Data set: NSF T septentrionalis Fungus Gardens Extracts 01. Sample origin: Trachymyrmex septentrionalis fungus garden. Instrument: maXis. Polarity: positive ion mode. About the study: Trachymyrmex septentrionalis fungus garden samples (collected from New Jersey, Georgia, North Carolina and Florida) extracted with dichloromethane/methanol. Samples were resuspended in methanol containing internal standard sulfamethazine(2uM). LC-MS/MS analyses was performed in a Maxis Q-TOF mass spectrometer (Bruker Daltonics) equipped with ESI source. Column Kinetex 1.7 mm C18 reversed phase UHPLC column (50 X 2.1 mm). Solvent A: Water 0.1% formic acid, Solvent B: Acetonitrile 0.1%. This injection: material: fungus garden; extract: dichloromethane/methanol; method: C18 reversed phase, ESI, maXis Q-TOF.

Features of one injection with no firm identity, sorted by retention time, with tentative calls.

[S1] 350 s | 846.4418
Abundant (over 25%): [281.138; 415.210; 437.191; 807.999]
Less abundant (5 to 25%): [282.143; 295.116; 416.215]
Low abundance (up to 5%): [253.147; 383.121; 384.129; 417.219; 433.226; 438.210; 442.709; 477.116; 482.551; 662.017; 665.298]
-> Best ion formula, uncertain: C48H64NO12+. This ion alone may not settle the call.
Peak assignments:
- 437.191: C33H25O+
- 415.210: C24H31O6+
- 295.116: C15H19O6+
- 281.138: C15H21O5+

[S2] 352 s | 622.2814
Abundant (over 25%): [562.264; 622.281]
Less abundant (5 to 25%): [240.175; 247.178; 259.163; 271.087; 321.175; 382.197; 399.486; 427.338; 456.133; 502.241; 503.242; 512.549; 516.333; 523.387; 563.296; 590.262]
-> Best ion formula, uncertain: C29H45NNaO12+. This scan alone may not settle the call.

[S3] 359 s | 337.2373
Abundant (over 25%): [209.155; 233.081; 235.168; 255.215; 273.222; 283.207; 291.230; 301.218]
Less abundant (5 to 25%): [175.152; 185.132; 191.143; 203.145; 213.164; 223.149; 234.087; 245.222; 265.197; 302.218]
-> Ion formula C20H33O4+; adduct and structure open. This scan alone may not settle the call.

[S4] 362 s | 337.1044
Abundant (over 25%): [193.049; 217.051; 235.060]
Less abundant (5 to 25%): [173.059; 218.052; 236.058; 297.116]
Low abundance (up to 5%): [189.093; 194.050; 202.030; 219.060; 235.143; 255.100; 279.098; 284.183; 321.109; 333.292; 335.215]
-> Best ion formula, uncertain: C18H18NaO5+. This ion alone may not settle the call.
Peak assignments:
- 235.060: C12H11O5+ (C6H7Na lost)
- 193.049: C10H9O4+ (C8H9NaO lost)
- 173.059: C11H9O2+ (C7H9NaO3 lost)

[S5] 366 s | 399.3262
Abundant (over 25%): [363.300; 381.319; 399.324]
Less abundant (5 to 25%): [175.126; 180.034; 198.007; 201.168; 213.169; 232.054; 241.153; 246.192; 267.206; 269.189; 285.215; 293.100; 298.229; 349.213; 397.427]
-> Best ion formula, uncertain: C27H43O2+. Some main peaks are unassigned, so the spectrum may be mixed.

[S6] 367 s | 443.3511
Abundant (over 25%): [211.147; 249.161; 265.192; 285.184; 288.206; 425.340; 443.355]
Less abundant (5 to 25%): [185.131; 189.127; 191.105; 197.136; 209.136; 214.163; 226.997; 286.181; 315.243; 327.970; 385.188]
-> Ion formula C29H47O3+; adduct and structure open. Some main peaks are unassigned, so the spectrum may be mixed.

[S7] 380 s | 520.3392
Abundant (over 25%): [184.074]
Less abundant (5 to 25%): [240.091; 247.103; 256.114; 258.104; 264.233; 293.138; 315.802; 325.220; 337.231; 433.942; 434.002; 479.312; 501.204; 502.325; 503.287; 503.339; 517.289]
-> A weak lead: LPC 18:2, C26H50NO7P, [M+H]+.
Peak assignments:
- 479.312: C24H48O7P+ (C2H3N lost)
- 184.074: C5H15NO4P+

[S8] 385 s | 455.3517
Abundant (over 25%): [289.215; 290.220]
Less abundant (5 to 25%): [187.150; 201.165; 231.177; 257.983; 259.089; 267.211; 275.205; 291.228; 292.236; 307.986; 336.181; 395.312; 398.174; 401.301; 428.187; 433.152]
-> Ion formula C30H47O3+; adduct and structure open. Some main peaks are unassigned, so the spectrum may be mixed.

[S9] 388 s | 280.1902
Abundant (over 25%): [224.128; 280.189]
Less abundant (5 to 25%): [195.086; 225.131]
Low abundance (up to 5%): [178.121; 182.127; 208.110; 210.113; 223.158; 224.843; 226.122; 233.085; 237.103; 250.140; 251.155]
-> C16H26NO3+; most likely C16H25NO3 as [M+H]+. No structure assigned. This scan alone may not settle the call.
Peak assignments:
- 280.189: C16H26NO3+ precursor
- 224.128: C12H18NO3+ (C4H8 lost)

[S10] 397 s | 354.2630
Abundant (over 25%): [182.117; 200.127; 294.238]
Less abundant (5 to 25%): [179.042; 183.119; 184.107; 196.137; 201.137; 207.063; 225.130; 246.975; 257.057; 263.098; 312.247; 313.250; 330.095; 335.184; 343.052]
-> Best ion formula, uncertain: C20H36NO4+. This scan alone may not settle the call.

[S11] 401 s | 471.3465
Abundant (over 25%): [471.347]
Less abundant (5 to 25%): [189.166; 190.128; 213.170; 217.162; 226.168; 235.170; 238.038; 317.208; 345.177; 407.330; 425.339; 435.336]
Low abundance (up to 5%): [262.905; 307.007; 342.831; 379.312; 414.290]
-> Ion formula C30H47O4+; adduct and structure open.

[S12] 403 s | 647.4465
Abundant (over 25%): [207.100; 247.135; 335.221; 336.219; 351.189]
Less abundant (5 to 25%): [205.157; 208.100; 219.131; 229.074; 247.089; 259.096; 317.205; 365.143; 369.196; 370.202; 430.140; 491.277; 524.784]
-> Best ion formula, uncertain: C36H64NaO8+. This scan alone may not settle the call. Some main peaks are unassigned, so the spectrum may be mixed.

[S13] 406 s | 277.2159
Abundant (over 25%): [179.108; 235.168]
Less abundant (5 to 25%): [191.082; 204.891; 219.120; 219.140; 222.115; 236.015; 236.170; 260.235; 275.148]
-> C18H29O2+; most likely C18H28O2 as [M+H]+. No structure assigned.

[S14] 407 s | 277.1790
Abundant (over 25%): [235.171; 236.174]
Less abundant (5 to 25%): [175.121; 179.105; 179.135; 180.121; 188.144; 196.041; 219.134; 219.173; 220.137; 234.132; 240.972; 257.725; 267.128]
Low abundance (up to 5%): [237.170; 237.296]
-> Best ion formula, uncertain: C17H25O3+. This scan alone may not settle the call.

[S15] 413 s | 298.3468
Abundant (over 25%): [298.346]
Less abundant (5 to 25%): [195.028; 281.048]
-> Best ion formula, uncertain: C20H44N+. This scan alone may not settle the call.
